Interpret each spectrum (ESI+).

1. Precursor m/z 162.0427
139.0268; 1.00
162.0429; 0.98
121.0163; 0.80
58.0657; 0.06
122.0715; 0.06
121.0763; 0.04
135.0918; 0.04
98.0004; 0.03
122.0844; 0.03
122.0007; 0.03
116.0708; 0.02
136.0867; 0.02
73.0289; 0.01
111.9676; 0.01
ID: Reads as calcium adduct ion (CaC2H10N4O2+). Estimated probability 0.67. It comes off at 5.7 min.

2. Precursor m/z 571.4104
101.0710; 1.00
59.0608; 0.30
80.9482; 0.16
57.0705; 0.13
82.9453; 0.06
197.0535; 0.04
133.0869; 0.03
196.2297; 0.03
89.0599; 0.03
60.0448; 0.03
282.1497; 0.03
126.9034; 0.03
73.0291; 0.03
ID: Ion formula probably C34H55N2O5+. This ion alone may not settle the call. Estimated probability 0.55. It comes off at 5.8 min.
Annotated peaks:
  57.0705: C4H9+
  59.0608: C2H7N2+
  101.0710: C4H9N2O+

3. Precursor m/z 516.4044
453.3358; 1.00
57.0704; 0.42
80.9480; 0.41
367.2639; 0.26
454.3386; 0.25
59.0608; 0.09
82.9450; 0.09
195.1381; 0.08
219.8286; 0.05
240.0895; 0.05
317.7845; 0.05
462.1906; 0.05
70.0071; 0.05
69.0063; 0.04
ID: C32H54NO4+; most likely C32H50O4 as [M+NH4]+. No structure assigned. Estimated probability 0.85. It comes off at 5.8 min.
Annotated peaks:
  57.0704: C4H9+
  195.1381: C12H19O2+
  453.3358: C30H45O3+ (loss of C2H9NO)

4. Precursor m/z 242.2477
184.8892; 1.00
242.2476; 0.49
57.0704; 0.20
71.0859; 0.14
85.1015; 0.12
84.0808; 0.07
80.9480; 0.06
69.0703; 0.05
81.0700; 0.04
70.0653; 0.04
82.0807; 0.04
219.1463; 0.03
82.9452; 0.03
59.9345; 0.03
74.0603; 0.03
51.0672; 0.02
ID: Ion formula probably C15H32NO+. It comes off at 5.7 min.

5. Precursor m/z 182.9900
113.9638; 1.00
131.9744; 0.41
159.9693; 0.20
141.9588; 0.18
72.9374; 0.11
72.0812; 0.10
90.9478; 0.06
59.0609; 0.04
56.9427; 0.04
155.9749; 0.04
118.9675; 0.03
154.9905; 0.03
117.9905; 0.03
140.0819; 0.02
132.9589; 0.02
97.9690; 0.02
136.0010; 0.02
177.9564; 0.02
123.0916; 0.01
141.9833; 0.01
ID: Reads as inorganic or metal-containing ion. A better scan would help confirm this. Estimated probability 0.78. It comes off at 5.7 min.

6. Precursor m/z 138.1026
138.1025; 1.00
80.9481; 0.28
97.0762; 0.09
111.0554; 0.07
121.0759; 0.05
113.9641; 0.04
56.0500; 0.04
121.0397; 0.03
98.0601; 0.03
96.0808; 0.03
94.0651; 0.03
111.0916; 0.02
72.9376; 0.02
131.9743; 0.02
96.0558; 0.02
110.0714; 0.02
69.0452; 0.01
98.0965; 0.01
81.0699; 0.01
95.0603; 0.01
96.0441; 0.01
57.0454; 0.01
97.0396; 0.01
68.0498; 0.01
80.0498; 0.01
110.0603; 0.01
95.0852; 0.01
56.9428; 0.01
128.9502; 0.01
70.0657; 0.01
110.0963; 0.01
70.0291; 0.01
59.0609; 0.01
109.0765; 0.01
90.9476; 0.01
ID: Ion formula probably C7H12N3+. It comes off at 5.7 min.

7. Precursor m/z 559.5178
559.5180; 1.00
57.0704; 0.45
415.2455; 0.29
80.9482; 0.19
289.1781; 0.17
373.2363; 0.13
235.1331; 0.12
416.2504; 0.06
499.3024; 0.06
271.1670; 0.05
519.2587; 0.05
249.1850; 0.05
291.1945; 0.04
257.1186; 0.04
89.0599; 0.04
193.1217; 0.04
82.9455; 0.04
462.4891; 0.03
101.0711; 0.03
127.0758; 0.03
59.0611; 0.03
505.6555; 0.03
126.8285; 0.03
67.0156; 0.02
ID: Composition C34H68N2NaO2+; not identified further. This ion alone may not settle the call. It comes off at 5.6 min.

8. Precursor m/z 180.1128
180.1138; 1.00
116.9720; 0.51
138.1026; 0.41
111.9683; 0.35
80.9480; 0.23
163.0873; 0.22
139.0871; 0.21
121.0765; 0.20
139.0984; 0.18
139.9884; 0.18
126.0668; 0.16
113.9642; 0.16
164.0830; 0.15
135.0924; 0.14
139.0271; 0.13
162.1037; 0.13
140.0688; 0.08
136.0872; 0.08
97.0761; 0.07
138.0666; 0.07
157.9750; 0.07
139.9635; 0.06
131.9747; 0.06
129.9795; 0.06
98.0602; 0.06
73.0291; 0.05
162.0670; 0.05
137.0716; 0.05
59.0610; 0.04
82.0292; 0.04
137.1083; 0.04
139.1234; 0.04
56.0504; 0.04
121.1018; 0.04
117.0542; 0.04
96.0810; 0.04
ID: Ion formula probably C9H14N3O+. A better scan would help confirm this. Estimated probability 0.73. It comes off at 5.7 min.
Annotated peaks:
  56.0504: C3H6N+ (loss of C6H8N2O)
  59.0610: C2H7N2+ (loss of C7H7NO)
  82.0292: C4H4NO+ (loss of C5H10N2)
  96.0810: C6H10N+ (loss of C3H4N2O)
  97.0761: C5H9N2+ (loss of C4H5NO)
  98.0602: C5H8NO+ (loss of C4H6N2)
  121.0765: C7H9N2+ (loss of C2H5NO)
  126.0668: C5H8N3O+ (loss of C4H6)
  135.0924: C8H11N2+ (loss of CH3NO)
  136.0872: C7H10N3+ (loss of C2H4O)
  137.0716: C7H9N2O+ (loss of C2H5N)
  137.1083: C8H13N2+ (loss of HNCO)
  138.0666: C6H8N3O+ (loss of C3H6)
  138.1026: C7H12N3+ (loss of C2H2O)
  139.0871: C7H11N2O+ (loss of C2H3N)
  162.1037: C9H12N3+ (loss of H2O)
  163.0873: C9H11N2O+ (loss of NH3)
  164.0830: C8H10N3O+ (loss of CH4)
  180.1138: C9H14N3O+ precursor

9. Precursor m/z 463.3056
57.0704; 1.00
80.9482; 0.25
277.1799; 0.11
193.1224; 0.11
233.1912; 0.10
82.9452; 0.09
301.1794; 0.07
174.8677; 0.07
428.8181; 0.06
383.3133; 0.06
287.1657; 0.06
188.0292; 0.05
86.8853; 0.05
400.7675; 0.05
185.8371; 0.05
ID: Ion formula probably C27H43O6+. Estimated probability 0.55. It comes off at 5.7 min.
Annotated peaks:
  57.0704: C4H9+
  193.1224: C12H17O2+
  233.1912: C16H25O+
  277.1799: C17H25O3+ (loss of C10H18O3)
  287.1657: C18H23O3+ (loss of C9H20O3)
  301.1794: C19H25O3+ (loss of C8H18O3)

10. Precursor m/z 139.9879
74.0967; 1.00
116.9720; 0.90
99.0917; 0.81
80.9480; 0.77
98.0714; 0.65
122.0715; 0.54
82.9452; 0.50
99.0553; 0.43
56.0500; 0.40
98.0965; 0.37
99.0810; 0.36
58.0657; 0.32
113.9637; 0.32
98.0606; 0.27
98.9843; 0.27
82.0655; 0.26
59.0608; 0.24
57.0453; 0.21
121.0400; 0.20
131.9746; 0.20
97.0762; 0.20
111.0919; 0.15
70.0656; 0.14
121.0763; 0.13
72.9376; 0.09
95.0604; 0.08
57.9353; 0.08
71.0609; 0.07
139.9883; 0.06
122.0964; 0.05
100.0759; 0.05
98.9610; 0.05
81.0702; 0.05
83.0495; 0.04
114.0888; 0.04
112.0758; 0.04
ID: No annotation. It comes off at 5.7 min.

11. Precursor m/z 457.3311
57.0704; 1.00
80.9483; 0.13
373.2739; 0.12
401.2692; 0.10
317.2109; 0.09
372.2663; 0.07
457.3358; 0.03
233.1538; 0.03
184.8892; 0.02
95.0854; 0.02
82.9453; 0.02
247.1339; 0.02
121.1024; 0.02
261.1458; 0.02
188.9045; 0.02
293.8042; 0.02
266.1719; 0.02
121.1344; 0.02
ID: Ion formula probably C29H45O4+. The call may need more than this one scan. Estimated probability 0.52. It comes off at 5.6 min.
Annotated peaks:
  57.0704: C4H9+
  317.2109: C20H29O3+ (loss of C9H16O)
  373.2739: C24H37O3+ (loss of C5H8O)
  401.2692: C25H37O4+ (loss of C4H8)
  457.3358: C29H45O4+ precursor

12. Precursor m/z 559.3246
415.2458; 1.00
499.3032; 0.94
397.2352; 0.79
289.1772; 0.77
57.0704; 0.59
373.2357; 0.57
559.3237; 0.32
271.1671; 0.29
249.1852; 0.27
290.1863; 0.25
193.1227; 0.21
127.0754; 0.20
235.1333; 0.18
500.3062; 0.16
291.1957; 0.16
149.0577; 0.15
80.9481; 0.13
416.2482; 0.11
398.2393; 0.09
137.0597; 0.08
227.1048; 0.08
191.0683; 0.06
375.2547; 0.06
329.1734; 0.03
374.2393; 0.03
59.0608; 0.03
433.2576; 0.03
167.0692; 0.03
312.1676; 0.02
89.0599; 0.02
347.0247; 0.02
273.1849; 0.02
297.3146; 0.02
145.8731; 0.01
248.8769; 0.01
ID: C30H48NaO8+; most likely C30H48O8 as [M+Na]+. No structure assigned. Estimated probability 0.85. It comes off at 5.7 min.
Annotated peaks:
  57.0704: C4H9+
  127.0754: C7H11O2+
  137.0597: C8H9O2+
  149.0577: C7H10NaO2+
  191.0683: C9H12NaO3+
  193.1227: C12H17O2+
  227.1048: C13H16NaO2+
  235.1333: C14H19O3+
  249.1852: C16H25O2+
  271.1671: C16H24NaO2+
  289.1772: C16H26NaO3+
  291.1957: C18H27O3+
  373.2357: C21H34NaO4+ (loss of C9H14O4)
  375.2547: C23H35O4+ (loss of C7H13NaO4)
  397.2352: C23H34NaO4+ (loss of C7H14O4)
  415.2458: C23H36NaO5+ (loss of C7H12O3)
  499.3032: C28H44NaO6+ (loss of C2H4O2)
  559.3237: C30H48NaO8+ precursor

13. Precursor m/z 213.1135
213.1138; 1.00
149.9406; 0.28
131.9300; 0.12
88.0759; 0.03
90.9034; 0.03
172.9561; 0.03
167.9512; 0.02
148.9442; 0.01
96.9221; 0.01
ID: Reads as inorganic or metal-containing ion. Estimated probability 0.80. It comes off at 5.7 min.

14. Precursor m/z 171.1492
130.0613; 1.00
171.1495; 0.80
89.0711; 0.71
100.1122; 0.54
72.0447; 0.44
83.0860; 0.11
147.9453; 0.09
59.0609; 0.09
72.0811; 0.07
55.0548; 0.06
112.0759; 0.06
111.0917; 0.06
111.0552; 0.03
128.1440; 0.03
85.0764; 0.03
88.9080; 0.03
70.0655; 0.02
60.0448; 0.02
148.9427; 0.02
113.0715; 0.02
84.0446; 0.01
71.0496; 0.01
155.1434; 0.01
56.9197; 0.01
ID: C9H19N2O+; most likely C9H18N2O as [M+H]+. No structure assigned. Estimated probability 0.91. It comes off at 5.7 min.
Annotated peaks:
  55.0548: C4H7+ (loss of C5H12N2O)
  59.0609: C2H7N2+ (loss of C7H12O)
  72.0447: C3H6NO+ (loss of C6H13N)
  72.0811: C4H10N+ (loss of C5H9NO)
  83.0860: C6H11+ (loss of C3H8N2O)
  89.0711: C3H9N2O+ (loss of C6H10)
  100.1122: C6H14N+ (loss of C3H5NO)
  111.0917: C6H11N2+ (loss of C3H8O)
  112.0759: C6H10NO+ (loss of C3H9N)
  171.1495: C9H19N2O+ precursor

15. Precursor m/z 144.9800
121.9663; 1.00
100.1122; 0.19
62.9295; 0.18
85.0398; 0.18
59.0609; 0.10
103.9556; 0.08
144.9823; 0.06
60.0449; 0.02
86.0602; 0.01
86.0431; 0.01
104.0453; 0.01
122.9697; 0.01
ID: Reads as inorganic or metal-containing ion. A better scan would help confirm this. Estimated probability 0.77. It comes off at 5.7 min.

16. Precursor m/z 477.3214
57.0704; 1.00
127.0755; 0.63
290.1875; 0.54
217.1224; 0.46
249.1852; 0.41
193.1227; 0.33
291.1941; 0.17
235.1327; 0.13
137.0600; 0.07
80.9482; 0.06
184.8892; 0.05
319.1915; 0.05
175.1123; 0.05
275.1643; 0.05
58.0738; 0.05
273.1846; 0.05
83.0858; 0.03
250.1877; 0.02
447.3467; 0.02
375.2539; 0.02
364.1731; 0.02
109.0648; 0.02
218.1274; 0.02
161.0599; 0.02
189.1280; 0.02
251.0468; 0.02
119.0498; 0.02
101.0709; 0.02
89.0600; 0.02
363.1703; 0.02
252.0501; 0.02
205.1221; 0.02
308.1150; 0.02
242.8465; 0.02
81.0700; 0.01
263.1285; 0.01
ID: Ion formula probably C28H45O6+. Estimated probability 0.65. It comes off at 5.7 min.
Annotated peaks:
  57.0704: C4H9+
  127.0755: C7H11O2+
  137.0600: C8H9O2+
  175.1123: C12H15O+
  193.1227: C12H17O2+
  217.1224: C14H17O2+
  235.1327: C14H19O3+
  249.1852: C16H25O2+
  273.1846: C18H25O2+
  275.1643: C17H23O3+
  290.1875: C18H26O3+•
  319.1915: C19H27O4+ (loss of C9H18O2)

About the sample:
Source given for the study: environmental samples
Mass spectrometer: Q Exactive
Preparation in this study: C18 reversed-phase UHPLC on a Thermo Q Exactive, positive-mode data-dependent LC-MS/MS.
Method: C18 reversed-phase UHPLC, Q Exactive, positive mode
Project: EMP 500 Metabolomics
Tags: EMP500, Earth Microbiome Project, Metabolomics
